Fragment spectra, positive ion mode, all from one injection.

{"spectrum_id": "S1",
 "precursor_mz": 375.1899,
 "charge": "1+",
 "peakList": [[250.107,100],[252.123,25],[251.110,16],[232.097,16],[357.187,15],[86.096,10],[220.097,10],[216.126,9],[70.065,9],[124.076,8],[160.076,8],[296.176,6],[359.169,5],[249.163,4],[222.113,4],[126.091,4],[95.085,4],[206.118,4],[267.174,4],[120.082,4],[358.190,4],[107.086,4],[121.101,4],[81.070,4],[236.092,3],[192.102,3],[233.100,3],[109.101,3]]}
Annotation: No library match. No confident formula. Small ions: 86.096 C5H12N+, 70.065 C4H8N+. Elutes at 3.3 min.

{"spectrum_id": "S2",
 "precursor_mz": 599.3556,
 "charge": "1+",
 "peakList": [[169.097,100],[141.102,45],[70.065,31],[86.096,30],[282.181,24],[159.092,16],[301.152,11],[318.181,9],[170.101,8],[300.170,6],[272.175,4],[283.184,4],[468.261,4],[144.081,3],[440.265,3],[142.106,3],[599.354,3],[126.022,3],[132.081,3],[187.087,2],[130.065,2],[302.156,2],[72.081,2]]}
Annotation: Tentatively CCC(C)C(NC(=O)C(C)NC(=O)C1CCCN1C(=O)C(N)Cc1c[nH]c2ccccc12)C(=O)NC(CC(C)C)C(=O)O or a related isomer (C31H46N6O6, [M+H]+). Class: Polypeptides. Confidence 0.51. Elutes at 3.3 min.
Peak assignments: 599.354: C31H47N6O6+ precursor | 318.181: C17H24N3O3+ | 300.170: C17H22N3O2+ | 282.181: C14H24N3O3+ | 272.175: C16H22N3O+ | 169.097: C8H13N2O2+ | 159.092: C10H11N2+ | 141.102: C7H13N2O+ | 86.096: C5H12N+ | 70.065: C4H8N+

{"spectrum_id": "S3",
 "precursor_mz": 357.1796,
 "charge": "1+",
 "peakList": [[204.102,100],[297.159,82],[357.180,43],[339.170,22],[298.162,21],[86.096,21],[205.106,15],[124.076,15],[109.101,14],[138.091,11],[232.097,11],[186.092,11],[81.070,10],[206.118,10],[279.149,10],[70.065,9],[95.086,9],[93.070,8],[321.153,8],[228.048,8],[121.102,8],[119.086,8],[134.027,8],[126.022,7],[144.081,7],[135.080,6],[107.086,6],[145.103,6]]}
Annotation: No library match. Tentative formulas, best first: C20H25N2O4+ (83% of fragment height). If right, neutral C20H24N2O4, [M+H]+. Under C20H25N2O4+: fragment formulas: 339.170 C20H23N2O3+, 297.159 C18H21N2O2+, 279.149 C18H19N2O+, 232.097 C13H14NO3+, 206.118 C12H16NO2+, 204.102 C12H14NO2+, 186.092 C12H12NO+, 144.081 C10H10N+, 138.091 C8H12NO+, 135.080 C9H11O+, 124.076 C7H10NO+, 121.102 C9H13+, 119.086 C9H11+, 109.101 C8H13+, 107.086 C8H11+, 95.086 C7H11+, 93.070 C7H9+, 86.096 C5H12N+, 81.070 C6H9+, 70.065 C4H8N+. Losses from the precursor: H2O to 339.170, C2H4O2 to 297.159. Elutes at 3.3 min.

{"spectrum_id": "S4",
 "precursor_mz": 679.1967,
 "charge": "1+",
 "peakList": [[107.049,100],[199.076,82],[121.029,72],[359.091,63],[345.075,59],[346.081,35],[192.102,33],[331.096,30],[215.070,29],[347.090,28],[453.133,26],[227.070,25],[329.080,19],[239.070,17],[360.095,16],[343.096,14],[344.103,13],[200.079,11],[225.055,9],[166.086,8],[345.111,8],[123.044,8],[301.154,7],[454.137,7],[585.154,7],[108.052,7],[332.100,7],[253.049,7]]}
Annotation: Ion C42H31O9+, likely [M+H]+ of C42H30O9; structure open. Class: 2-arylbenzofuran flavonoids. Confidence 0.81. Elutes at 3.9 min.
Candidates for C42H30O9 [M+H]+, with the chance of each: 0.06 alpha-Viniferin, Oc1ccc(C2Oc3cc(O)cc4c3C2c2cc(O)cc3c2C(c2cc(O)cc5c2C4C(c2ccc(O)cc2)O5)C(c2ccc(O)cc2)O3)cc1 | 0.04 Oc1ccc(-c2oc3cc(O)c4c5c3c2-c2cc(O)cc(O)c2C(c2ccc(O)cc2)C5C(c2cc(O)cc(O)c2)C4c2ccc(O)cc2)cc1 (in silico) | 0.90 none of these
Peak assignments: 585.154: C36H25O8+ | 453.133: C28H21O6+ | 359.091: C22H15O5+ | 347.090: C21H15O5+ | 346.081: C21H14O5+• | 345.111: C22H17O4+ | 345.075: C21H13O5+ | 344.103: C22H16O4+• | 343.096: C22H15O4+ | 331.096: C21H15O4+ | 329.080: C21H13O4+ | 253.049: C15H9O4+ | 239.070: C15H11O3+ | 227.070: C14H11O3+ | 225.055: C14H9O3+ | 215.070: C13H11O3+ | 199.076: C13H11O2+ | 123.044: C7H7O2+ | 121.029: C7H5O2+ | 107.049: C7H7O+

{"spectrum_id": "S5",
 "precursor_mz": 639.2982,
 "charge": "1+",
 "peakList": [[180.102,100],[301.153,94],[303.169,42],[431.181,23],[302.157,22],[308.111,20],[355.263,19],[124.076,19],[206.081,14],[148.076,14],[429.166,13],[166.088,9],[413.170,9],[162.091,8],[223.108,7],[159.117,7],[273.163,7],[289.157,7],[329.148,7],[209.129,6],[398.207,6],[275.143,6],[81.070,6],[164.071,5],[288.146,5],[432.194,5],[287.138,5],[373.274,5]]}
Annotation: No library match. No confident formula. Small ions: 159.117 C12H15+, 81.070 C6H9+. Elutes at 3.9 min.

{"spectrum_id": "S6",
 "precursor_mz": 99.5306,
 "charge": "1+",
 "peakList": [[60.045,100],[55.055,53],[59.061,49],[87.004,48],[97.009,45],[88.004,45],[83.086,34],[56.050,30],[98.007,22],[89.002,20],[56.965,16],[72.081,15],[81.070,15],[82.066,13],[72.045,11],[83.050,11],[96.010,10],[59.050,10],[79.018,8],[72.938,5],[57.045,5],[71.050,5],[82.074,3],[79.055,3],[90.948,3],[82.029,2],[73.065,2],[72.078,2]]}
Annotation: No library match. No confident formula. Elutes at 4.2 min.

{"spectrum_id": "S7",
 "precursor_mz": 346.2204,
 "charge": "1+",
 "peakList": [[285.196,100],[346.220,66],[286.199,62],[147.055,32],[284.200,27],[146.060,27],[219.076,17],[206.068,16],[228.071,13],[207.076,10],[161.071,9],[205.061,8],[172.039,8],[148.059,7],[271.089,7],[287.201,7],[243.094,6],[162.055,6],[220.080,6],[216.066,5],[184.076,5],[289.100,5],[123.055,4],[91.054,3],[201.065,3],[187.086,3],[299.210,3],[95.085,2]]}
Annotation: Ion formula probably C20H29N2O3+. The selected precursor is its M+1 isotope peak. Confidence 0.78. Elutes at 4.5 min.

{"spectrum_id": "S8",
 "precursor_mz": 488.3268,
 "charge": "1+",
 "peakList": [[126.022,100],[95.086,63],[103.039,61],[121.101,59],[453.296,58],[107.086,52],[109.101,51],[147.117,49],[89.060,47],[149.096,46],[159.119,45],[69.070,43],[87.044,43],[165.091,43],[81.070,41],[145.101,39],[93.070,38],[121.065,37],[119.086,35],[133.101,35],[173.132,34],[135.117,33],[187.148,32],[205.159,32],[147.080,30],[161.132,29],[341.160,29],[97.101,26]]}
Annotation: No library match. No confident formula. Small ions: 173.132 C13H17+, 161.132 C12H17+, 147.117 C11H15+, 145.101 C11H13+, 135.117 C10H15+, 133.101 C10H13+, 121.101 C9H13+, 119.086 C9H11+, 109.101 C8H13+, 107.086 C8H11+, 103.039 C4H7O3+, 97.101 C7H13+, 95.086 C7H11+, 93.070 C7H9+, 89.060 C4H9O2+, 87.044 C4H7O2+, 81.070 C6H9+, 69.070 C5H9+. Elutes at 4.6 min.

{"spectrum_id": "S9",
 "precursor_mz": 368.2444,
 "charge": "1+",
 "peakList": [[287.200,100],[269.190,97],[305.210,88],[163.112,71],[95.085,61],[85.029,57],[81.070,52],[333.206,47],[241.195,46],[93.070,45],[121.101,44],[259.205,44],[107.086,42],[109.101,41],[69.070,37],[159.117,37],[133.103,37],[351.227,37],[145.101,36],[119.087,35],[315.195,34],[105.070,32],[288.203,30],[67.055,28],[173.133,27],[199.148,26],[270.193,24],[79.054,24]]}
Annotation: Ion C20H34NO5+, likely [M+NH4]+ of C20H30O5; structure open. A better scan would help confirm this. Confidence 0.85. Elutes at 4.6 min.
Peak assignments: 333.206: C20H29O4+ | 315.195: C20H27O3+ | 305.210: C19H29O3+ | 287.200: C19H27O2+ | 269.190: C19H25O+ | 259.205: C18H27O+ | 241.195: C18H25+ | 199.148: C15H19+ | 173.133: C13H17+ | 163.112: C11H15O+ | 159.117: C12H15+ | 145.101: C11H13+ | 121.101: C9H13+ | 109.101: C8H13+ | 107.086: C8H11+ | 105.070: C8H9+ | 95.085: C7H11+ | 93.070: C7H9+ | 85.029: C4H5O2+ | 81.070: C6H9+ | 79.054: C6H7+ | 69.070: C5H9+ | 67.055: C5H7+

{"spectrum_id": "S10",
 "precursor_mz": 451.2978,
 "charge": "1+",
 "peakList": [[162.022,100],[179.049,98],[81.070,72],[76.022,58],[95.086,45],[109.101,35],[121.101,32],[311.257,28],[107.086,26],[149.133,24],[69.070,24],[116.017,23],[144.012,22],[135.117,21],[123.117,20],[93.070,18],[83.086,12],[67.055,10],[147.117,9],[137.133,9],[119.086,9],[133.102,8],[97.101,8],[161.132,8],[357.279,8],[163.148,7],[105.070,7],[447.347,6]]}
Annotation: Ion C25H43N2O3S+, likely [M+H]+ of C25H42N2O3S; structure open. Class: Carboxylic acids and derivatives. Confidence 0.77. Elutes at 5.1 min.
Candidates for C25H42N2O3S [M+H]+, with the chance of each: 0.47 S-[(2E,6E,10E)-geranylgeranyl]-cysteinylglycine, CC(C)=CCCC(C)=CCCC(C)=CCCC(C)=CCSCC(N)C(=O)NCC(=O)O | 0.53 none of these
Peak assignments: 357.279: C24H37O2+ | 311.257: C19H35O3+ | 163.148: C12H19+ | 162.022: C5H8NO3S+ | 161.132: C12H17+ | 149.133: C11H17+ | 147.117: C11H15+ | 144.012: C5H6NO2S+ | 137.133: C10H17+ | 135.117: C10H15+ | 133.102: C10H13+ | 123.117: C9H15+ | 121.101: C9H13+ | 119.086: C9H11+ | 116.017: C4H6NOS+ | 109.101: C8H13+ | 107.086: C8H11+ | 105.070: C8H9+ | 97.101: C7H13+ | 95.086: C7H11+ | 93.070: C7H9+ | 83.086: C6H11+ | 81.070: C6H9+ | 76.022: C2H6NS+ | 69.070: C5H9+ | 67.055: C5H7+

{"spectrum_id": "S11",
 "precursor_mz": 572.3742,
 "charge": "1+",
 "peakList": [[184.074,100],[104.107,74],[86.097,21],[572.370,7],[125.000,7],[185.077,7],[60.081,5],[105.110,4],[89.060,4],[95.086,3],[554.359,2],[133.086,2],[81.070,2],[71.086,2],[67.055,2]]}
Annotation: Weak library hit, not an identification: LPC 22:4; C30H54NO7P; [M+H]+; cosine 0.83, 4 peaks. Tentative formulas, best first: C30H55NO7P+ (91% of fragment height). Small ions: 104.107 C5H14NO+, 86.097 C5H12N+. Elutes at 5.3 min.

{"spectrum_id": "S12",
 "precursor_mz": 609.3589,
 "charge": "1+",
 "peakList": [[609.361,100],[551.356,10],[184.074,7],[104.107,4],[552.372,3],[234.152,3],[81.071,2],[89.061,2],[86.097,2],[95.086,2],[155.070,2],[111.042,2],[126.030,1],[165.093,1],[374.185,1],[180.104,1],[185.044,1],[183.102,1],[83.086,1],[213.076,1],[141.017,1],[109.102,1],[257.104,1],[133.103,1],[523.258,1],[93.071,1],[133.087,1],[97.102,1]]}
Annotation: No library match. No confident formula. Small ions: 109.102 C8H13+, 104.107 C5H14NO+, 97.102 C7H13+, 95.086 C7H11+, 93.071 C7H9+, 89.061 C4H9O2+, 86.097 C5H12N+, 83.086 C6H11+, 81.071 C6H9+. Elutes at 5.4 min.

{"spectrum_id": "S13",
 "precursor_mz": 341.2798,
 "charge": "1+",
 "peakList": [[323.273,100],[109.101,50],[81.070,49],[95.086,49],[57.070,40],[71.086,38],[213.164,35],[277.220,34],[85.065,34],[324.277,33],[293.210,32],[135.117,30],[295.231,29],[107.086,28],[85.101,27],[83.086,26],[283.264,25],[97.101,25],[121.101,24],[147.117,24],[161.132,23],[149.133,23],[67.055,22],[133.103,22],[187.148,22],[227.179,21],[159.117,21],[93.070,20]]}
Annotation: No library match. No confident formula. Small ions: 161.132 C12H17+, 149.133 C11H17+, 147.117 C11H15+, 135.117 C10H15+, 121.101 C9H13+, 109.101 C8H13+, 107.086 C8H11+, 97.101 C7H13+, 95.086 C7H11+, 93.070 C7H9+, 85.101 C6H13+, 83.086 C6H11+, 81.070 C6H9+, 71.086 C5H11+, 67.055 C5H7+, 57.070 C4H9+. Elutes at 5.4 min.

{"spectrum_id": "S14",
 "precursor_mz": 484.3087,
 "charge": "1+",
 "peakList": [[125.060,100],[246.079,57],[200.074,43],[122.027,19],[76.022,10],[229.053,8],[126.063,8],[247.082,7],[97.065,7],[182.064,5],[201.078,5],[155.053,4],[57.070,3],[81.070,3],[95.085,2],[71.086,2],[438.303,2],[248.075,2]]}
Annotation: Ion formula probably C26H46NO5S+. Class: Carboxylic acids and derivatives. Confidence 0.84. Elutes at 5.7 min.
Peak assignments: 246.079: C10H16NO4S+ | 229.053: C10H13O4S+ | 200.074: C9H14NO2S+ | 182.064: C9H12NOS+ | 155.053: C8H11OS+ | 125.060: C7H9O2+ | 122.027: C3H8NO2S+ | 97.065: C6H9O+ | 76.022: C2H6NS+

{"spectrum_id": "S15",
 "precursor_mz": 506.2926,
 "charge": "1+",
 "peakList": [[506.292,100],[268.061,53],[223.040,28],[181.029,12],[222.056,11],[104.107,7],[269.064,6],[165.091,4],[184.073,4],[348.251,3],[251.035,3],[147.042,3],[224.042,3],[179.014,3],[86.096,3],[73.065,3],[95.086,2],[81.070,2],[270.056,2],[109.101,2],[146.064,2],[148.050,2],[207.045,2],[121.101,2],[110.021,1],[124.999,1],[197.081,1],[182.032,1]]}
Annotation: Ion formula probably C26H45NNaO5S+. Another ion of the same compound would help confirm this. Elutes at 5.7 min.

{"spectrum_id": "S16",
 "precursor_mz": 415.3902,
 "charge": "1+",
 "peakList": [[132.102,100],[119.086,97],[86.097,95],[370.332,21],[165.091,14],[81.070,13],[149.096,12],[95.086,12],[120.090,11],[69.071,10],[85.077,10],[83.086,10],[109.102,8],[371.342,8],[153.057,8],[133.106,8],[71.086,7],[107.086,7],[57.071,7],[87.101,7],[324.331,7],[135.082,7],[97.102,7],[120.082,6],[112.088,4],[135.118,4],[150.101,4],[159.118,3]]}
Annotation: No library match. Tentative formulas, best first: C24H51N2O3+ (93% of fragment height). Losses from the precursor: C2H7N to 370.332. Small ions: 120.082 C8H10N+, 119.086 C9H11+, 109.102 C8H13+, 107.086 C8H11+, 97.102 C7H13+, 95.086 C7H11+, 86.097 C5H12N+, 85.077 C4H9N2+, 83.086 C6H11+, 81.070 C6H9+, 71.086 C5H11+, 69.071 C5H9+, 57.071 C4H9+. Elutes at 5.8 min.

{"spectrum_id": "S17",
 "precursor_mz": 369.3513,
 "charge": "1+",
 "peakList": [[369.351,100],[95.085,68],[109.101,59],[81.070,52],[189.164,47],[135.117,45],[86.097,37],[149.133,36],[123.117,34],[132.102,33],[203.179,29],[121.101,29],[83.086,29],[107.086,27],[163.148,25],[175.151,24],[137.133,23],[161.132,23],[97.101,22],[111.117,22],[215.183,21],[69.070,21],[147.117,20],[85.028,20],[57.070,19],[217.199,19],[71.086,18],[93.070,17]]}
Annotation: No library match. No confident formula. Small ions: 163.148 C12H19+, 161.132 C12H17+, 149.133 C11H17+, 147.117 C11H15+, 137.133 C10H17+, 135.117 C10H15+, 123.117 C9H15+, 121.101 C9H13+, 111.117 C8H15+, 109.101 C8H13+, 107.086 C8H11+, 97.101 C7H13+, 95.085 C7H11+, 93.070 C7H9+, 86.097 C5H12N+, 85.028 C4H5O2+, 83.086 C6H11+, 81.070 C6H9+, 71.086 C5H11+, 69.070 C5H9+, 57.070 C4H9+. Elutes at 5.9 min.

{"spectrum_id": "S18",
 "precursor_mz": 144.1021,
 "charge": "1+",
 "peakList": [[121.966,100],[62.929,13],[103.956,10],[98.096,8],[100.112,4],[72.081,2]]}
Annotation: Ion formula probably C7H14NO2+. Some main peaks are unassigned, so the spectrum may be mixed. Elutes at 6.1 min.

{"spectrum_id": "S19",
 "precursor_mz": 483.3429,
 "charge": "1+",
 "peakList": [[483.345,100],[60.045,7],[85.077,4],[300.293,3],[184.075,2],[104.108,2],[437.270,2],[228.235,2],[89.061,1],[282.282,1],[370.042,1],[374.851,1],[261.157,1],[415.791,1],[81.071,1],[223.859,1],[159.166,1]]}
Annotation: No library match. No confident formula. Small ions: 104.108 C5H14NO+, 89.061 C4H9O2+, 85.077 C4H9N2+, 81.071 C6H9+, 60.045 C2H6NO+. Elutes at 6.2 min.

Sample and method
Sample origin: Mus musculus
Mass spectrometer: Q-Exactive
Preparation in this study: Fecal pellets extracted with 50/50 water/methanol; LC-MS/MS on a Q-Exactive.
Medium: high-fat diet
Dose: 6 weeks
Genotype: LDLR knockout
Treatment: intermittent hypoxia (IHH)
Setting: In chamber
Extract: 50/50 water/methanol
Cage: 5
Material: feces
Latitude and longitude as deposited: 32.84 N, 117.26 W
Time: collection 3
Title: Mouse Fecal Metabolites
